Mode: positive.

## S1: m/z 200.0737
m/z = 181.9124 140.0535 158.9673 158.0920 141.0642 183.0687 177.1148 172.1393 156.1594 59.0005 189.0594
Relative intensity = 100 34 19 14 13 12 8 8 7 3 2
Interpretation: Precursor loses C2H4O2 to 140.0535. Observed at 56 s.

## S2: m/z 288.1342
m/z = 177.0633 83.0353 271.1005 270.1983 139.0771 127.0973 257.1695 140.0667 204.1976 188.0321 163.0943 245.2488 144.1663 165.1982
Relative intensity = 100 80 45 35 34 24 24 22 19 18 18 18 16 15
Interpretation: Low-mass fragments fit 127.0973 C5H11N4+. Observed at 145 s.

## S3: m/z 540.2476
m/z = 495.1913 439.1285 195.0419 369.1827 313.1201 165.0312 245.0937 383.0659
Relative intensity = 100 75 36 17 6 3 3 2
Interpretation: Tentative formulas, best first: C23H44NO9P2+ 0.45; C28H40NNaO6P+ 0.16. Precursor loses C2H7N to 495.1913. Observed at 273 s.

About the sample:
Sample origin: Homo sapiens
Mass spectrometer: LTQ Velos ETD
Sample: method: lipidomics LC-MS/MS positive mode; material: cerebrospinal fluid; clinical group: reference population (no known metabolic disease)
Study: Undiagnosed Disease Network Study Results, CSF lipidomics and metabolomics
